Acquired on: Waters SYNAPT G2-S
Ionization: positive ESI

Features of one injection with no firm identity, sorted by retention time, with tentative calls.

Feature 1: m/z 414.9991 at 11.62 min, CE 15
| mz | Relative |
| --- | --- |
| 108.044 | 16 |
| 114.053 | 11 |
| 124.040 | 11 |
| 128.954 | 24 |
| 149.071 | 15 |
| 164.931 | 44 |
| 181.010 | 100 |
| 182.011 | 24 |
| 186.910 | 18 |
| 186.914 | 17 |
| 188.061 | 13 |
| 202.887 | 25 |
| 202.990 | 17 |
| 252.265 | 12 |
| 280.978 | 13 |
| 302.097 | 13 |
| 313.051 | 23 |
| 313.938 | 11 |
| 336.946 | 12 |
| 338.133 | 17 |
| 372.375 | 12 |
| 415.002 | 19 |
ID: Fragments with one fitting formula: 124.040 C6H6NO2+.

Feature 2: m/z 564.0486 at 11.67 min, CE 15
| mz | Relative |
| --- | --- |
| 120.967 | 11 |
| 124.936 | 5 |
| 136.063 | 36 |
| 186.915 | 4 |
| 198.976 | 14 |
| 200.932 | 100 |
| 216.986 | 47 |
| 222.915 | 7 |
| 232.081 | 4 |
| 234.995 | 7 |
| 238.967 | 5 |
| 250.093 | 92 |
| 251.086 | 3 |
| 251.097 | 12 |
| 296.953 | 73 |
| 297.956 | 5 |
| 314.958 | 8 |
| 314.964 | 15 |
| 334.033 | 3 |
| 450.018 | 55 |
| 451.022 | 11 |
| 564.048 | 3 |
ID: Ion formula C15H21N5NaO13P2+; adduct and structure open.

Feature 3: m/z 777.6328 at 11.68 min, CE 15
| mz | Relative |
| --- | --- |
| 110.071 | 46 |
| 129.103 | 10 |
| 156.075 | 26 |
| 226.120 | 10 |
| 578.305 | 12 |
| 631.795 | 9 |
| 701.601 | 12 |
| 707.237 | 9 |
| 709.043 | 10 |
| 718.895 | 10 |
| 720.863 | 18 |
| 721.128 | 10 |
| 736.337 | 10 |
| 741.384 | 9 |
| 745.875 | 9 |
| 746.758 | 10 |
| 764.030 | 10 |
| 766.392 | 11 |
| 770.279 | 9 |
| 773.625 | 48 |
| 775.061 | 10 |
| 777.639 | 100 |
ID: Fragments with one fitting formula: 129.103 C6H13N2O+, 110.071 C5H8N3+. Commonly read as 110.071 (histidine immonium), though other structures fit. The spectrum may be mixed.

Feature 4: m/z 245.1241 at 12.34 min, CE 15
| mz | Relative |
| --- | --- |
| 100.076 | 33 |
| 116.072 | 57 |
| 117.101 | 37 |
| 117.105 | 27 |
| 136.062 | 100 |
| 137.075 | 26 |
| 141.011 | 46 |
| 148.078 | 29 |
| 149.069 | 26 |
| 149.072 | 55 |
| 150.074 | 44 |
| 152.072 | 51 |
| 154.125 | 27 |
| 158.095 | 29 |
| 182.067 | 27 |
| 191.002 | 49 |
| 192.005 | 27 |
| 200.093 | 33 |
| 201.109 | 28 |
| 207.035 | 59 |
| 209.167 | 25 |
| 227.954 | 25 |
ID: Fragments with one fitting formula: 100.076 C5H10NO+.

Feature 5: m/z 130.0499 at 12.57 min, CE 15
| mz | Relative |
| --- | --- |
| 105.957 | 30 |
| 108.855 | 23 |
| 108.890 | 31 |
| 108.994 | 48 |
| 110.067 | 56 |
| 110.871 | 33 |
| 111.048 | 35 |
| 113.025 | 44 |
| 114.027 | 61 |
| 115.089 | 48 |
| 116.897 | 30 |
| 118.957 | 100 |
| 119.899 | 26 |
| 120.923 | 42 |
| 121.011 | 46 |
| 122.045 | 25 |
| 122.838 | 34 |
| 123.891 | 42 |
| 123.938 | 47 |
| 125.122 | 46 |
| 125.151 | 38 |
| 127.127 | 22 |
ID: Ion formula probably C5H8NO3+. Much of the strong signal is not assigned to this ion.

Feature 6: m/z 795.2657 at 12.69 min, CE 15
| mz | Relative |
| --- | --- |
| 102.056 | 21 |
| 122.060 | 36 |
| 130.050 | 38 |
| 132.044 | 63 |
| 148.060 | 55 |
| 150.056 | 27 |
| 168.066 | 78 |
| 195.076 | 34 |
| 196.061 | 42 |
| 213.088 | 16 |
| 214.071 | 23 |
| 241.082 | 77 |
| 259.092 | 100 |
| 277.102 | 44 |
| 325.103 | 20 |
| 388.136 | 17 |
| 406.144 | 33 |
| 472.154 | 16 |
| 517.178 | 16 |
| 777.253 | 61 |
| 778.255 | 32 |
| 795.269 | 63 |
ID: Fragments with one fitting formula: 168.066 C8H10NO3+, 130.050 C5H8NO3+. The spectrum may be mixed.

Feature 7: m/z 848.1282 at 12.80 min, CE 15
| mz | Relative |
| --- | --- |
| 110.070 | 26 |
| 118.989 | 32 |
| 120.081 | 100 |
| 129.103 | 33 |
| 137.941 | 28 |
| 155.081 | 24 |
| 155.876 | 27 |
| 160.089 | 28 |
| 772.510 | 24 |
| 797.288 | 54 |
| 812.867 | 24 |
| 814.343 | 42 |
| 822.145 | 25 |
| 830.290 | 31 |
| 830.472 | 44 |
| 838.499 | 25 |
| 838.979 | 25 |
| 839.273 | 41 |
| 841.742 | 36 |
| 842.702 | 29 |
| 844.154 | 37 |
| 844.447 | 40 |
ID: Fragments with one fitting formula: 129.103 C6H13N2O+, 120.081 C8H10N+. Commonly read as 120.081 (phenylalanine immonium), though other structures fit. The spectrum may be mixed.

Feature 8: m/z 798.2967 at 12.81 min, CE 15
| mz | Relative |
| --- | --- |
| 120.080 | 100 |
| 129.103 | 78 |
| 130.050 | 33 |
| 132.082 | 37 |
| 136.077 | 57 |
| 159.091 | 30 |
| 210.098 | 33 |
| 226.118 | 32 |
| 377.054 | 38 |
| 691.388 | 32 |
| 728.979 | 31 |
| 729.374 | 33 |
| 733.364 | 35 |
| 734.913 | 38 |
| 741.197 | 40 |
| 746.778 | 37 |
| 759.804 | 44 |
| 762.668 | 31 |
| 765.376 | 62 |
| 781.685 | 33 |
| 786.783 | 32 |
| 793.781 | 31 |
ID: Fragments with one fitting formula: 130.050 C5H8NO3+, 129.103 C6H13N2O+, 120.080 C8H10N+. Commonly read as 120.080 (phenylalanine immonium), though other structures fit. The spectrum may be mixed.

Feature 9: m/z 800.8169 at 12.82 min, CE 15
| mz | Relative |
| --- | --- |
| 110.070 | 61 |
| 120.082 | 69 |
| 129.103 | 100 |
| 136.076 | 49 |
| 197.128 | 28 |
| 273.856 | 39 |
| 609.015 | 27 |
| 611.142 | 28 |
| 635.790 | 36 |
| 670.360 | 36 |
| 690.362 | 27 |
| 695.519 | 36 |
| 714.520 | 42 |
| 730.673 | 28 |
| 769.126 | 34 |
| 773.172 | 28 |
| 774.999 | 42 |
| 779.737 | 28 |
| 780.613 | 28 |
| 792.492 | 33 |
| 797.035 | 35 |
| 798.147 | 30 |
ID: Fragments with one fitting formula: 136.076 C8H10NO+, 129.103 C6H13N2O+. Commonly read as 136.076 (tyrosine immonium), though other structures fit. The spectrum may be mixed.

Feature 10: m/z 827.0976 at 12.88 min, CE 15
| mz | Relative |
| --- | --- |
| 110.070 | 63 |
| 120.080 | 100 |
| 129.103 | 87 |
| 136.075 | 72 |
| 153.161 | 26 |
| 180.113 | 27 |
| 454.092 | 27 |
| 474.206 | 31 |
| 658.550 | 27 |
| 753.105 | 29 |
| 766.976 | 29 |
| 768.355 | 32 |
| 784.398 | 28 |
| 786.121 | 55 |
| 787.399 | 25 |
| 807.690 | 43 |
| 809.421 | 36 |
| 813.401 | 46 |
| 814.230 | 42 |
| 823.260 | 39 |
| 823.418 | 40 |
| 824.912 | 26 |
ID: Fragments with one fitting formula: 129.103 C6H13N2O+, 120.080 C8H10N+. Commonly read as 120.080 (phenylalanine immonium), though other structures fit. The spectrum may be mixed.

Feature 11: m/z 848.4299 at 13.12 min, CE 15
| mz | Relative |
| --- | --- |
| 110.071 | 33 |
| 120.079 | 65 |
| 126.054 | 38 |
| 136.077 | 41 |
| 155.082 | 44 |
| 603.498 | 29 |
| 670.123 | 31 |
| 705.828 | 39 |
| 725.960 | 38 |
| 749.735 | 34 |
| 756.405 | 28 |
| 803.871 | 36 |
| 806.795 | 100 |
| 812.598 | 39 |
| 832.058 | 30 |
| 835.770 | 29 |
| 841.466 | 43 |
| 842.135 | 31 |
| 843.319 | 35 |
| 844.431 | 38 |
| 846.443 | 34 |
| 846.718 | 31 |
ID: Fragments with one fitting formula: 136.077 C8H10NO+, 110.071 C5H8N3+. Commonly read as 136.077 (tyrosine immonium), 110.071 (histidine immonium), though other structures fit. The spectrum may be mixed.

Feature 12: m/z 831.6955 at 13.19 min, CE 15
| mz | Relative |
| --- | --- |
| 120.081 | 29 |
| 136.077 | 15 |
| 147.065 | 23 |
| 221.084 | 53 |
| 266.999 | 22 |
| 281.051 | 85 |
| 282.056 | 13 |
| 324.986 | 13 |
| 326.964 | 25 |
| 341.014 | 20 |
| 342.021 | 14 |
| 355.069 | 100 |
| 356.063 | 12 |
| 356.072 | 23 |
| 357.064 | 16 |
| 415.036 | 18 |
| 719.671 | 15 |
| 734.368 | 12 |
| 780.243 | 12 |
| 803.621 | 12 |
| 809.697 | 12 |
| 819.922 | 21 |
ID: Fragments with one fitting formula: 120.081 C8H10N+. Commonly read as 120.081 (phenylalanine immonium), though other structures fit. The spectrum may be mixed.

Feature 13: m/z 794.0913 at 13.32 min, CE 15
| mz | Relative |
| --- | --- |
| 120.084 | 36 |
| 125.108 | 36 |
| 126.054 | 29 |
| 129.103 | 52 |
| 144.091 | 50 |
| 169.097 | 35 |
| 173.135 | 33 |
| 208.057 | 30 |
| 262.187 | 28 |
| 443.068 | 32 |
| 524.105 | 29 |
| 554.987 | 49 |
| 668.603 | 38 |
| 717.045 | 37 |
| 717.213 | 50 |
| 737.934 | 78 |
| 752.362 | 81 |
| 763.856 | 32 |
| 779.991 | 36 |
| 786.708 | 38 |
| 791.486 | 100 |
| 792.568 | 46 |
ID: Fragments with one fitting formula: 129.103 C6H13N2O+, 125.108 C7H13N2+. The spectrum may be mixed.

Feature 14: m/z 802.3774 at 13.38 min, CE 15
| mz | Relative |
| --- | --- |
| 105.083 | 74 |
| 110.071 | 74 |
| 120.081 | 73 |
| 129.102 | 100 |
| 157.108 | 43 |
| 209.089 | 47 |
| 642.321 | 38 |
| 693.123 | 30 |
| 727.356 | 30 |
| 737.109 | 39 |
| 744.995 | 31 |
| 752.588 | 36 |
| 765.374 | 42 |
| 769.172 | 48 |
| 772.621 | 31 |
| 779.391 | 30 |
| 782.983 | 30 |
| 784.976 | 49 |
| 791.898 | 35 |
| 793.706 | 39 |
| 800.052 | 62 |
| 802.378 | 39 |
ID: Fragments with one fitting formula: 157.108 C6H13N4O+, 120.081 C8H10N+, 110.071 C5H8N3+. Commonly read as 120.081 (phenylalanine immonium), 110.071 (histidine immonium), though other structures fit. The spectrum may be mixed.

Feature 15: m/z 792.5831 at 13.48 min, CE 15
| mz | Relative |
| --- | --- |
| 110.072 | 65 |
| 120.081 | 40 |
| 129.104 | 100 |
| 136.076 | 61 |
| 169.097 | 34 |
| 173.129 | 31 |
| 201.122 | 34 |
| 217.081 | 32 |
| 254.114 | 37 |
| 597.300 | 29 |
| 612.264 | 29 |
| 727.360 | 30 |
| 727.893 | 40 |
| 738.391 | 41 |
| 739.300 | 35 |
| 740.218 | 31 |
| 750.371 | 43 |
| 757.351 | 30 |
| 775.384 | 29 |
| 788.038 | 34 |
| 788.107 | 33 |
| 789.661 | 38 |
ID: Fragments with one fitting formula: 136.076 C8H10NO+, 120.081 C8H10N+. Commonly read as 136.076 (tyrosine immonium), 120.081 (phenylalanine immonium), though other structures fit. The spectrum may be mixed.

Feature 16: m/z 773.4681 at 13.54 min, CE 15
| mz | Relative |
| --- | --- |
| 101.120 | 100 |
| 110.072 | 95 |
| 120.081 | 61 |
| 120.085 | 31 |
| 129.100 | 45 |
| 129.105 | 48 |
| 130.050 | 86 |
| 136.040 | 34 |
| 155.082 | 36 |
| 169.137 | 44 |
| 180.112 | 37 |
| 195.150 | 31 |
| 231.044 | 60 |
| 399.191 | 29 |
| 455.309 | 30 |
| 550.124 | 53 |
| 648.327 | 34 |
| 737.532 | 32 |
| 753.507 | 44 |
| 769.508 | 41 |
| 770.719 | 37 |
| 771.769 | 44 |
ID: Fragments with one fitting formula: 130.050 C5H8NO3+, 120.081 C8H10N+. Commonly read as 120.081 (phenylalanine immonium), though other structures fit. The spectrum may be mixed.

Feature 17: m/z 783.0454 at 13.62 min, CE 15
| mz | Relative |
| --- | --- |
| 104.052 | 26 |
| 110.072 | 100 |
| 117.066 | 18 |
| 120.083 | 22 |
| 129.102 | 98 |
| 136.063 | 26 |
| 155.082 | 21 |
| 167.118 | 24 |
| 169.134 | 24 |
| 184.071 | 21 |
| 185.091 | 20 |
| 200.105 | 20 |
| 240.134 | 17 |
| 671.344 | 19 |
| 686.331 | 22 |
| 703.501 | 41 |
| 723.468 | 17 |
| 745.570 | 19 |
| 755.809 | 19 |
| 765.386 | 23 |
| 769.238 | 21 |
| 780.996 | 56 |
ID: Fragments with one fitting formula: 167.118 C9H15N2O+, 129.102 C6H13N2O+, 117.066 C4H9N2O2+. The spectrum may be mixed.

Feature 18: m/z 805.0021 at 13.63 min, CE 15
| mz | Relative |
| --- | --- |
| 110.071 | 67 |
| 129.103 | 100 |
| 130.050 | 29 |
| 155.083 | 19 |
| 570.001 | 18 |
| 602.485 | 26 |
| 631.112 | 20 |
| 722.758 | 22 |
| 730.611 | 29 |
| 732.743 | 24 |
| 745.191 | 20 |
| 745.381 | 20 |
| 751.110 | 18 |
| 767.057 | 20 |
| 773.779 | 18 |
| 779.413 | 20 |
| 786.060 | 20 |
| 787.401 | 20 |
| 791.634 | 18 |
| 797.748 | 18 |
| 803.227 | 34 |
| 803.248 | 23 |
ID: Fragments with one fitting formula: 130.050 C5H8NO3+, 129.103 C6H13N2O+, 110.071 C5H8N3+. Commonly read as 110.071 (histidine immonium), though other structures fit. The spectrum may be mixed.

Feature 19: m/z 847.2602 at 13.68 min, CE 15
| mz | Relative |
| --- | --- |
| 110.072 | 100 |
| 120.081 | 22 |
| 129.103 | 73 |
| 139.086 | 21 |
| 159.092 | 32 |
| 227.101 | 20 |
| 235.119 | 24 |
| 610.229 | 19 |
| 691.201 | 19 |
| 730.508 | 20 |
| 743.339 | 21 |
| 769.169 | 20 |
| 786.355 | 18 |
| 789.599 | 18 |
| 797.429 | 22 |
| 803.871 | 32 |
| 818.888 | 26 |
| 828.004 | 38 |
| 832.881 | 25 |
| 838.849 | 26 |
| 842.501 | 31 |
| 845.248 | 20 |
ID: Fragments with one fitting formula: 159.092 C10H11N2+, 129.103 C6H13N2O+, 120.081 C8H10N+. Commonly read as 159.092 (tryptophan immonium), 120.081 (phenylalanine immonium), though other structures fit. The spectrum may be mixed.

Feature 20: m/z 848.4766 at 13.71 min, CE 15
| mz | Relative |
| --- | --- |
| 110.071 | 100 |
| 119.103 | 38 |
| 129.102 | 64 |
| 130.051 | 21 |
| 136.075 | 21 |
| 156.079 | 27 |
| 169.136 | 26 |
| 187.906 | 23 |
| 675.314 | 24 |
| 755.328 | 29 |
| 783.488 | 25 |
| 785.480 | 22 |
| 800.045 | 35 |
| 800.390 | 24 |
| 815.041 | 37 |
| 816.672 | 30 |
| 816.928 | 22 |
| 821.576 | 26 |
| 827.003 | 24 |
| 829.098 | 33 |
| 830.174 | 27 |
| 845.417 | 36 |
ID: Fragments with one fitting formula: 130.051 C5H8NO3+, 129.102 C6H13N2O+, 110.071 C5H8N3+. Commonly read as 110.071 (histidine immonium), though other structures fit. The spectrum may be mixed.

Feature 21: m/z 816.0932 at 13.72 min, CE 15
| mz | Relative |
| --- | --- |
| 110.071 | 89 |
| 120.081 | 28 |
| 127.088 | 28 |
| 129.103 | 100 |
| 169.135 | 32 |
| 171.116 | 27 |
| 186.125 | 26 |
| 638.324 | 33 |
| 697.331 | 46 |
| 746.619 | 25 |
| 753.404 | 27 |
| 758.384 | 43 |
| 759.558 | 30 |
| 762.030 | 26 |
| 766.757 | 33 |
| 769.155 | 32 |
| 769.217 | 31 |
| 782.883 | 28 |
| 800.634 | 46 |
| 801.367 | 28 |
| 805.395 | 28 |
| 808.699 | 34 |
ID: Fragments with one fitting formula: 171.116 C13H15+, 169.135 C9H17N2O+, 129.103 C6H13N2O+, 120.081 C8H10N+, 110.071 C5H8N3+. Commonly read as 120.081 (phenylalanine immonium), 110.071 (histidine immonium), though other structures fit. The spectrum may be mixed.

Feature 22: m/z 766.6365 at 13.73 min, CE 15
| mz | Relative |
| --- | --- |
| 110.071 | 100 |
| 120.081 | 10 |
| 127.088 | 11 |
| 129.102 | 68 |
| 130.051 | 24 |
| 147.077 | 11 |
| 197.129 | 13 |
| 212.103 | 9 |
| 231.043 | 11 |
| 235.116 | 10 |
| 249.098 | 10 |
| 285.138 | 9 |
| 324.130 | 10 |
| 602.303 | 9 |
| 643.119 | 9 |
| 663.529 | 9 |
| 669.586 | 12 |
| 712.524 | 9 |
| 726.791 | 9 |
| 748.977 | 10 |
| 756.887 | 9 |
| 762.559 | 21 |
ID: Fragments with one fitting formula: 130.051 C5H8NO3+, 120.081 C8H10N+, 110.071 C5H8N3+. Commonly read as 110.071 (histidine immonium), though other structures fit. The spectrum may be mixed.
